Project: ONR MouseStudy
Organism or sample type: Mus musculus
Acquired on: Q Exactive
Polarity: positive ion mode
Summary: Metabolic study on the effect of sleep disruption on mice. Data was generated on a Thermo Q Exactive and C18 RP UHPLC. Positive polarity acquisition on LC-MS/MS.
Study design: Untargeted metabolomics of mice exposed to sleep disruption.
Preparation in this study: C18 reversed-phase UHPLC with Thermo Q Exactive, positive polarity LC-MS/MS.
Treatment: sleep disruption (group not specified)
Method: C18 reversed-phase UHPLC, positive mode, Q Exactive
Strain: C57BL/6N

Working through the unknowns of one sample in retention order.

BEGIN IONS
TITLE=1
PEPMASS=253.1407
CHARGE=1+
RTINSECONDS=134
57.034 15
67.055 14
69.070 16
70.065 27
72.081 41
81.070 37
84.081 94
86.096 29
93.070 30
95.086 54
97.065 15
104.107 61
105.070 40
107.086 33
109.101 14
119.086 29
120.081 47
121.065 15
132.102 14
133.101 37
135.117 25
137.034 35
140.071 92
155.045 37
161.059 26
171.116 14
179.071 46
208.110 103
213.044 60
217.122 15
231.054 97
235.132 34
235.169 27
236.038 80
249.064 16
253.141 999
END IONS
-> Small ions: 120.081 C8H10N+, 104.107 C5H14NO+, 95.086 C7H11+, 84.081 C5H10N+, 72.081 C4H10N+. Possible markers: 120.081 (phenylalanine immonium), 104.107 (choline), 84.081 (lysine or pipecolate immonium). Formula: undetermined. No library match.

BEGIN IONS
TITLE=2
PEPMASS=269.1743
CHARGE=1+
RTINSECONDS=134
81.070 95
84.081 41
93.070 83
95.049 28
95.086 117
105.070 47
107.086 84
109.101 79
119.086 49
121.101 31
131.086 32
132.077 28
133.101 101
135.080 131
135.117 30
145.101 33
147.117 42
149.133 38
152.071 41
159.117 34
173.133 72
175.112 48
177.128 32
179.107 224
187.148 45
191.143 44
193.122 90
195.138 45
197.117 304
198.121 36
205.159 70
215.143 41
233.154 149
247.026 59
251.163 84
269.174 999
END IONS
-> Mass differences fit H2O to 251.163, 2 H2O to 233.154, 3 H2O to 215.143, CH2O2 + H2O to 205.159. Small ions: 109.101 C8H13+, 107.086 C8H11+, 95.086 C7H11+, 93.070 C7H9+, 81.070 C6H9+. Formula: undetermined. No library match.

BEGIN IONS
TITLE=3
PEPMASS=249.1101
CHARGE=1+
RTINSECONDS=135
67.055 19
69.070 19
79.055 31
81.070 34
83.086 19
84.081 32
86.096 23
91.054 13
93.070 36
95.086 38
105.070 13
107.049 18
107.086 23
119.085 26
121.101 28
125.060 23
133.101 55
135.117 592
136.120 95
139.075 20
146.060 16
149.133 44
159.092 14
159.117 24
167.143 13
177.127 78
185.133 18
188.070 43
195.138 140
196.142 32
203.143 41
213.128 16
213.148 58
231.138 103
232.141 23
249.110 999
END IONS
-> Ion C12H18NaO4+, likely [M+Na]+ of C12H18O4; structure open.

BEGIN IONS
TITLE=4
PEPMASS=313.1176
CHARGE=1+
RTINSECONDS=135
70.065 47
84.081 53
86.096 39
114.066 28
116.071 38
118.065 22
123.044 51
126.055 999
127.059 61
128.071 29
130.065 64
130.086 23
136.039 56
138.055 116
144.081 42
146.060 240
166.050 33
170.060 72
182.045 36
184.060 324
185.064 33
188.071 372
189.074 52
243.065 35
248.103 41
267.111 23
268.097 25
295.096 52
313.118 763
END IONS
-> [M+H]+ of C17H16N2O4; best candidate, uncertain: Calipyridone C, Cc1cc(O)cc(=O)n1C(Cc1c[nH]c2ccccc12)C(=O)O.
Structure candidates for C17H16N2O4 [M+H]+, most likely first: 0.51 Calipyridone C, Cc1cc(O)cc(=O)n1C(Cc1c[nH]c2ccccc12)C(=O)O | 0.03 2-(2,6-dihydroxyanilino)-3-(1H-indol-3-yl)propanoic acid, O=C(O)C(Cc1c[nH]c2ccccc12)Nc1c(O)cccc1O | 0.46 none of these

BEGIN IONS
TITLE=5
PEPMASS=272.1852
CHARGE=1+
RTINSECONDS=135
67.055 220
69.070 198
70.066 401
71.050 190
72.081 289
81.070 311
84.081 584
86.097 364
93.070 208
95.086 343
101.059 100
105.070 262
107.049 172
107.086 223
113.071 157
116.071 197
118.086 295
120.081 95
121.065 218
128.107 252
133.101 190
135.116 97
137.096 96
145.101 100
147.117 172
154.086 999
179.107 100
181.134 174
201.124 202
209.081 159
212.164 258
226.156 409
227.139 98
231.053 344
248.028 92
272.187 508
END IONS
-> Mass differences fit C2H4O2 to 212.164. Best ion formula, uncertain: C14H26NO4+.

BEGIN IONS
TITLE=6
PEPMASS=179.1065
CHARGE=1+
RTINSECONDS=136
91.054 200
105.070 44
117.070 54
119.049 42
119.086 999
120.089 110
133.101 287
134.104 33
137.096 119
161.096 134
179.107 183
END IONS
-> Mass differences fit H2O to 161.096, C2H2O to 137.096, C2H4O2 to 119.086. Ion C11H15O2+, likely [M+H]+ of C11H14O2; structure open.

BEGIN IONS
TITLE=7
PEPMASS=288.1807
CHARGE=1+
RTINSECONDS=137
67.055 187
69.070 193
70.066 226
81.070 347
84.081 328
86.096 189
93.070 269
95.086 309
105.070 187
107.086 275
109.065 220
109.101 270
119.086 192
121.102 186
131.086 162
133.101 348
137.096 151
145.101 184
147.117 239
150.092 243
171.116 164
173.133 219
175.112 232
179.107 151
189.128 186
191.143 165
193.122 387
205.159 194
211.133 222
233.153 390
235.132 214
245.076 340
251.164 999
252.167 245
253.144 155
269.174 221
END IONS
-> Mass differences fit H2O + NH3 to 253.144. Best ion formula, uncertain: C14H26NO5+.

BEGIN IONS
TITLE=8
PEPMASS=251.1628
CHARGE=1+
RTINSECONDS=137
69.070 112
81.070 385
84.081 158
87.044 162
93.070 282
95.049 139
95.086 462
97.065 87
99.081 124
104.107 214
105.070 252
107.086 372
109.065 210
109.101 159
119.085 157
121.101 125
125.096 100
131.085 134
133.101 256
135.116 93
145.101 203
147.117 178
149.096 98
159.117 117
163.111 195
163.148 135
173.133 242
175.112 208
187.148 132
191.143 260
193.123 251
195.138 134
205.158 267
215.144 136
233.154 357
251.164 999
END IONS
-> Mass differences fit H2O to 233.154, CH2O2 to 205.158, C2H4O2 to 191.143, CH2O2 + H2O to 187.148. Small ions: 107.086 C8H11+, 105.070 C8H9+, 95.086 C7H11+, 93.070 C7H9+, 81.070 C6H9+. Formula: undetermined. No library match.

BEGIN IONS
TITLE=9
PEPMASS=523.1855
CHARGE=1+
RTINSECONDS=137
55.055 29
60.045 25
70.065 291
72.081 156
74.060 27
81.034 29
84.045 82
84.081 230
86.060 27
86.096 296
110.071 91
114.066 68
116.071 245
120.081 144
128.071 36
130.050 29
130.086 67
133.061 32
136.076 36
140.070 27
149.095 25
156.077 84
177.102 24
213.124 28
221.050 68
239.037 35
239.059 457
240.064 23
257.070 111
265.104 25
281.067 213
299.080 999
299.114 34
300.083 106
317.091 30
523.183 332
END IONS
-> Small ions: 116.071 C5H10NO2+, 86.096 C5H12N+, 84.081 C5H10N+, 72.081 C4H10N+, 70.065 C4H8N+. Possible markers: 86.096 (leucine or isoleucine immonium), 84.081 (lysine or pipecolate immonium), 70.065 (proline immonium). Formula: undetermined. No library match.

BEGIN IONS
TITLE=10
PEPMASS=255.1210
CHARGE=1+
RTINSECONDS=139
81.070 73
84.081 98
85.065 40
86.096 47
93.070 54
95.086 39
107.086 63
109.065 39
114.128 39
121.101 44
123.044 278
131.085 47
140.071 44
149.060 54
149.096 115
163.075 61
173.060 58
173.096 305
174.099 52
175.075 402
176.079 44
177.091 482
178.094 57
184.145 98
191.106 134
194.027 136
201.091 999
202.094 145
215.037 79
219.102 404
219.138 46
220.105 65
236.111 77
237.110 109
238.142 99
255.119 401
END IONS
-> Mass differences fit H2O to 237.110, CH2O2 + H2O to 191.106. Best ion formula, uncertain: C13H19O5+. This spectrum alone may not be enough to confirm it.

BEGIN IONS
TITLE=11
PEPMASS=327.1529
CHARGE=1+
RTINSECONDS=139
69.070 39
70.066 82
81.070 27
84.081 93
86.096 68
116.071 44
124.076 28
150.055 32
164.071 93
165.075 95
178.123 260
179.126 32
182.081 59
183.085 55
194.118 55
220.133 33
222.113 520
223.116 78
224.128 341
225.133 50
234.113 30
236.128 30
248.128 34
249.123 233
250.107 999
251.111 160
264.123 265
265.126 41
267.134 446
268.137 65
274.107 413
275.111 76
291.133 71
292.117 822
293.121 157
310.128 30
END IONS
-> Mass differences fit H2O + NH3 to 292.117. Best ion formula, uncertain: C15H23N2O6+.

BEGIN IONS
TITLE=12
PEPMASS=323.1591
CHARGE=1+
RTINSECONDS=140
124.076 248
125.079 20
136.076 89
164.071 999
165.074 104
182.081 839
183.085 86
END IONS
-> Best ion formula, uncertain: C16H23N2O5+.

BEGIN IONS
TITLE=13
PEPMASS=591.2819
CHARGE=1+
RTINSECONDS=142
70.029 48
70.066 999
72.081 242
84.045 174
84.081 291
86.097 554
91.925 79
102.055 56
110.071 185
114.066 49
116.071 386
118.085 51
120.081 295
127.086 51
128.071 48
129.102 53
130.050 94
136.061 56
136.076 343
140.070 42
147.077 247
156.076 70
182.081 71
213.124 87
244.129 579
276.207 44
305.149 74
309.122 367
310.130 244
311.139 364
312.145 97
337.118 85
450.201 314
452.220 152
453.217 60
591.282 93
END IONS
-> Small ions: 120.081 C8H10N+, 116.071 C5H10NO2+, 86.097 C5H12N+, 84.081 C5H10N+, 70.066 C4H8N+. Possible markers: 120.081 (phenylalanine immonium), 86.097 (leucine or isoleucine immonium), 84.081 (lysine or pipecolate immonium). Formula: undetermined. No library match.

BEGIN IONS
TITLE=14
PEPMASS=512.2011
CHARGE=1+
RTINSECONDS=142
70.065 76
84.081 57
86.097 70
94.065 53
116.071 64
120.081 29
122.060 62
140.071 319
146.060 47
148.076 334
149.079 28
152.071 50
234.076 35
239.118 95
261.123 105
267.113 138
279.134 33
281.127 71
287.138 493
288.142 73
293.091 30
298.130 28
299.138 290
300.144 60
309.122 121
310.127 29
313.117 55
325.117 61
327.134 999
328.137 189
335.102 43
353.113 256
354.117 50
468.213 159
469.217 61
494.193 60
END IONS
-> Mass differences fit CO2 to 468.213, C8H13NO5 to 309.122. Best ion formula, uncertain: C26H30N3O8+.

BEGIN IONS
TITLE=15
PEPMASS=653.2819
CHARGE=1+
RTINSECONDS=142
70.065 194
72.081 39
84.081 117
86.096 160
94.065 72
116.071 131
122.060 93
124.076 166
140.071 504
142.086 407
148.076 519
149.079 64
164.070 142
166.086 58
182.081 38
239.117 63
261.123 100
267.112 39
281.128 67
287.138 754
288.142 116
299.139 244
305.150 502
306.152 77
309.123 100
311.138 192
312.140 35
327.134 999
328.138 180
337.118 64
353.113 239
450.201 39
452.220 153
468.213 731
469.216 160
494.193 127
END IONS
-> Small ions: 116.071 C5H10NO2+, 94.065 C6H8N+, 86.096 C5H12N+, 84.081 C5H10N+, 70.065 C4H8N+. Possible markers: 86.096 (leucine or isoleucine immonium), 70.065 (proline immonium). Formula: undetermined. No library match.
